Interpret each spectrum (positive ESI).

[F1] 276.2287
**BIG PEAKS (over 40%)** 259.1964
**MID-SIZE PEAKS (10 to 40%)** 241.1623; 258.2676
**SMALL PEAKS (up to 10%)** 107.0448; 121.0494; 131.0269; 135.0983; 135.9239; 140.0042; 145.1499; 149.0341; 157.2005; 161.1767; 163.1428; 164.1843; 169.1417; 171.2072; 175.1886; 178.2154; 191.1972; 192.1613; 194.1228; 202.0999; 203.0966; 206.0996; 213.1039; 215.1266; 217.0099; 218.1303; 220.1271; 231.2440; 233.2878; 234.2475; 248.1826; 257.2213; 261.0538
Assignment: Composition C16H31NNaO+; not identified further. Another ion of the same compound would help confirm this. Some main peaks are unassigned, so the spectrum may be mixed. It comes off at 19.6 min.

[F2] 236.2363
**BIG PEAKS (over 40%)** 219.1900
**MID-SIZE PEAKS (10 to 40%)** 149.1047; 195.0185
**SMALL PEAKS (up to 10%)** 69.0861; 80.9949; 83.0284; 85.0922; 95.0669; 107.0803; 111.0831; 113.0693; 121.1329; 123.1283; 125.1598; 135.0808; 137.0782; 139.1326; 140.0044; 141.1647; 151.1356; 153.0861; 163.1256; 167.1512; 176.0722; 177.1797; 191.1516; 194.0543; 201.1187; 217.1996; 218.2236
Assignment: Tentative composition C16H30N+. This scan alone may not settle the call. Some main peaks are unassigned, so the spectrum may be mixed. It comes off at 19.8 min.

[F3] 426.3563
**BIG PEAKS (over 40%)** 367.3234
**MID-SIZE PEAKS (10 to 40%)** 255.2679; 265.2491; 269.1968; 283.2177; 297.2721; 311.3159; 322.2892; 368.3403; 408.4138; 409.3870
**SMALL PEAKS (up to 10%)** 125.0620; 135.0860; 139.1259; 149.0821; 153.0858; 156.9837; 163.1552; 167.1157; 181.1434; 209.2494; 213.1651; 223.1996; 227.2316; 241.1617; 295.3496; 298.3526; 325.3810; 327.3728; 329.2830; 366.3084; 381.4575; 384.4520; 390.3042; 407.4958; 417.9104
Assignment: Tentative composition C25H48NO4+. This scan alone may not settle the call. It comes off at 19.5 min.

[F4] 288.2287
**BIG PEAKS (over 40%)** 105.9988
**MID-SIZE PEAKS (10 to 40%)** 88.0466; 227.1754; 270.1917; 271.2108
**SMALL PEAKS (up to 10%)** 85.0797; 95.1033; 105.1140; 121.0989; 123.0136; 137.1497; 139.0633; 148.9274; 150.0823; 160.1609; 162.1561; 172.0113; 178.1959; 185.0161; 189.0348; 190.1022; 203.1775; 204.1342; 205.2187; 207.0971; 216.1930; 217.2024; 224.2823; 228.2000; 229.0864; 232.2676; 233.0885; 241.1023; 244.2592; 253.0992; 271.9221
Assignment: Tentative composition C17H31NNaO+. Another ion of the same compound would help confirm this. Some main peaks are unassigned, so the spectrum may be mixed. It comes off at 19.5 min.

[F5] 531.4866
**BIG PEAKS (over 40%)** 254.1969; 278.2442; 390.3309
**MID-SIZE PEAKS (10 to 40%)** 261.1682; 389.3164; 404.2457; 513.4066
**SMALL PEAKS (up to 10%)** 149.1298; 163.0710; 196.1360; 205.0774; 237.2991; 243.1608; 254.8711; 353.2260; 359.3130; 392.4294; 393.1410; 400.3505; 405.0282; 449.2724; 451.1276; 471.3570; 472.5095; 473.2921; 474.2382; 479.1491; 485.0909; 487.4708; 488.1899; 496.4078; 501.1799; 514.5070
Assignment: Tentative composition C34H63N2O2+. This scan alone may not settle the call. Some main peaks are unassigned, so the spectrum may be mixed. It comes off at 19.8 min.

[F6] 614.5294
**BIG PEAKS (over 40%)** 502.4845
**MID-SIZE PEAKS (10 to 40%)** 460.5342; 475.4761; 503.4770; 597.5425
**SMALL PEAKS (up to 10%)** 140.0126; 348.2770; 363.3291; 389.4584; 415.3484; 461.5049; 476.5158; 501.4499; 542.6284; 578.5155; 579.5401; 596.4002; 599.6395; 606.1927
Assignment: Likely inorganic or metal-containing ion. This scan alone may not settle the call. (p = 0.57). It comes off at 20.1 min.

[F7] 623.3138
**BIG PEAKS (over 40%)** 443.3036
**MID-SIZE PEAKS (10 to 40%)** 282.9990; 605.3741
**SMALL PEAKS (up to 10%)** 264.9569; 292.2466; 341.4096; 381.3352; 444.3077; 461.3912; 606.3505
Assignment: Tentatively the lipid LPI 18:0 (C27H53O12P, [M+Na]+). This scan alone may not settle the call. (p = 0.69). It comes off at 19.9 min.

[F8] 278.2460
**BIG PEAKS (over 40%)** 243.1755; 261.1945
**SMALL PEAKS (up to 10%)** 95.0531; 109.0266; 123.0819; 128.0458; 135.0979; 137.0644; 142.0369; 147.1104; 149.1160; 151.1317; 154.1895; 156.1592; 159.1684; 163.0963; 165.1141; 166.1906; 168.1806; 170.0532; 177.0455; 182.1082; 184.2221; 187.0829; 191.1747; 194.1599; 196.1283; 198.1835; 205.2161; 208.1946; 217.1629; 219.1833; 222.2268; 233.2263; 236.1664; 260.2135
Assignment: Composition C18H32NO+; not identified further. This scan alone may not settle the call. Some main peaks are unassigned, so the spectrum may be mixed. It comes off at 20.2 min.

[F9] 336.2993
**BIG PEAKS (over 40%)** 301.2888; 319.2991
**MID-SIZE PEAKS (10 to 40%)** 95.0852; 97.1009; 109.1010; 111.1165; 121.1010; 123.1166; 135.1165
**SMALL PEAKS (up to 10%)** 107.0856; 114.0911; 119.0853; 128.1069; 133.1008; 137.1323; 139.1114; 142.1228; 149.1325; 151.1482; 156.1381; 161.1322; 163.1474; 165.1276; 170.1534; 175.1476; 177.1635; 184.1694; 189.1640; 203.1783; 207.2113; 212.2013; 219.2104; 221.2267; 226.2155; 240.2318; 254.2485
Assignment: C20H38N3O+; most likely C20H37N3O as [M+H]+. No structure assigned. This scan alone may not settle the call. (p = 0.75). It comes off at 19.3 min.
Peak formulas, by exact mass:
- m/z 319.2991 C20H37N3+•
- m/z 254.2485 C16H32NO+ (loss of C4H6N2)
- m/z 240.2318 C15H30NO+ (loss of C5H8N2)
- m/z 226.2155 C14H28NO+
- m/z 221.2267 C16H29+
- m/z 219.2104 C16H27+
- m/z 212.2013 C13H26NO+
- m/z 207.2113 C15H27+
- m/z 203.1783 C15H23+
- m/z 189.1640 C14H21+
- m/z 184.1694 C11H22NO+
- m/z 177.1635 C13H21+
- m/z 175.1476 C13H19+
- m/z 170.1534 C10H20NO+
- m/z 165.1276 C11H17O+
- m/z 163.1474 C12H19+
- m/z 161.1322 C12H17+
- m/z 156.1381 C9H18NO+
- m/z 151.1482 C11H19+
- m/z 149.1325 C11H17+
- m/z 142.1228 C8H16NO+
- m/z 139.1114 C9H15O+
- m/z 137.1323 C10H17+
- m/z 135.1165 C10H15+
- m/z 133.1008 C10H13+
- m/z 128.1069 C7H14NO+
- m/z 123.1166 C9H15+
- m/z 121.1010 C9H13+
- m/z 119.0853 C9H11+
- m/z 114.0911 C6H12NO+
- m/z 111.1165 C8H15+
- m/z 109.1010 C8H13+
- m/z 107.0856 C8H11+
- m/z 97.1009 C7H13+
- m/z 95.0852 C7H11+

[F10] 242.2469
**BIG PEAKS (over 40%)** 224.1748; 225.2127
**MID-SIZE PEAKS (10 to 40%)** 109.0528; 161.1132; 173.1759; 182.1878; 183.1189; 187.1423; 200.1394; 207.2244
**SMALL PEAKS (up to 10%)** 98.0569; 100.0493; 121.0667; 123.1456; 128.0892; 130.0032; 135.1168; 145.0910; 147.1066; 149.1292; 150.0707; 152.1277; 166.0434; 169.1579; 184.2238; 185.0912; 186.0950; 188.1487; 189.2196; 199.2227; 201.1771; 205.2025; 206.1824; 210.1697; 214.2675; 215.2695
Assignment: Tentative composition C15H32NO+. This scan alone may not settle the call. Some main peaks are unassigned, so the spectrum may be mixed. It comes off at 19.9 min.

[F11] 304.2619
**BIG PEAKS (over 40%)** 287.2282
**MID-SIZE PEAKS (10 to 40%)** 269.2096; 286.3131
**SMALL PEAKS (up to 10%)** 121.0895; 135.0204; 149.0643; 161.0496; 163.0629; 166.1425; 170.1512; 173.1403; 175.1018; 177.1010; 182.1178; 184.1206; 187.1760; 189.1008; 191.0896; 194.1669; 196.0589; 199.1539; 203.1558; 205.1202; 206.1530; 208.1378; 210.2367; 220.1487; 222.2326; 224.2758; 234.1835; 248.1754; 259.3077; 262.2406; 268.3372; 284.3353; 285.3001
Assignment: Tentative composition C20H34NO+. Some main peaks are unassigned, so the spectrum may be mixed. It comes off at 20.2 min.

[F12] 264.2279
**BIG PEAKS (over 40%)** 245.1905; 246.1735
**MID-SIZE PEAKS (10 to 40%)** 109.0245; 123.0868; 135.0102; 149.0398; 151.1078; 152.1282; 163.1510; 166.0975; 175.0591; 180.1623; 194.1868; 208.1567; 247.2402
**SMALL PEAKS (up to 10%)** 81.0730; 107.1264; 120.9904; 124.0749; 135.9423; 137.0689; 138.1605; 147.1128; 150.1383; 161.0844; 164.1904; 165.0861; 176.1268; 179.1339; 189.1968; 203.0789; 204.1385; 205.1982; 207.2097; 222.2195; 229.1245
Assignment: Small ions: 151.1078 C5H15N2O3+. It comes off at 20.2 min.

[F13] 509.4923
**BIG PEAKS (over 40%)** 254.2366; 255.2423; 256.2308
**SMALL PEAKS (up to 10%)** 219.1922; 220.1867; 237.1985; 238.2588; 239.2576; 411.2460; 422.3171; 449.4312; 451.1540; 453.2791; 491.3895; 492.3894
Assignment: Tentative composition C32H63N2O2+. The selected precursor is its M+2 isotope peak. It comes off at 19.7 min.

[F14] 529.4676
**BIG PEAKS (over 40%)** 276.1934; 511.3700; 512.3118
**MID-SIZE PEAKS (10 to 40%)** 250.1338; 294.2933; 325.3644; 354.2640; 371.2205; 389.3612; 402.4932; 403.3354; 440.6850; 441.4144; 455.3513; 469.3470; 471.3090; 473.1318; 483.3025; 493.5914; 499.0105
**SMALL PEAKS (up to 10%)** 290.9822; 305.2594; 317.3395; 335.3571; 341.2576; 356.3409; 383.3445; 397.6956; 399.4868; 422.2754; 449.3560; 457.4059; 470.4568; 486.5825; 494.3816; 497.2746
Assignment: Tentative composition C32H62N2NaO2+. Another ion of the same compound would help confirm this. Some main peaks are unassigned, so the spectrum may be mixed. It comes off at 19.7 min.

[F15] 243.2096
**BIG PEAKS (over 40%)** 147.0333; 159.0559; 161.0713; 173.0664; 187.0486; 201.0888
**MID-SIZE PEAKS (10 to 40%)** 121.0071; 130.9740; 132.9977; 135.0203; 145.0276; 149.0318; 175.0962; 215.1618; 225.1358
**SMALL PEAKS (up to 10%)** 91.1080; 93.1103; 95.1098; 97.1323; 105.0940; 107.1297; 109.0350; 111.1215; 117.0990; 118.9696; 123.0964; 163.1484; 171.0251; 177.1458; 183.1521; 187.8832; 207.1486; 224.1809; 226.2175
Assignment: Composition C18H27+; not identified further. This scan alone may not settle the call. Some main peaks are unassigned, so the spectrum may be mixed. It comes off at 19.3 min.

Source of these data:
Organism: Homo sapiens
Mass spectrometer: LTQ Orbitrap Velos
Study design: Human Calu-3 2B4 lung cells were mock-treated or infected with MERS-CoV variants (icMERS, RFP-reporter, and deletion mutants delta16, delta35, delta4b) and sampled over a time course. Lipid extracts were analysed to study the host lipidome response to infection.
Treatment: MERS-CoV delta35 mutant infection
Material: Calu-3 2B4 cells
Time: 3 hours
Method: lipidomics, positive mode
Study: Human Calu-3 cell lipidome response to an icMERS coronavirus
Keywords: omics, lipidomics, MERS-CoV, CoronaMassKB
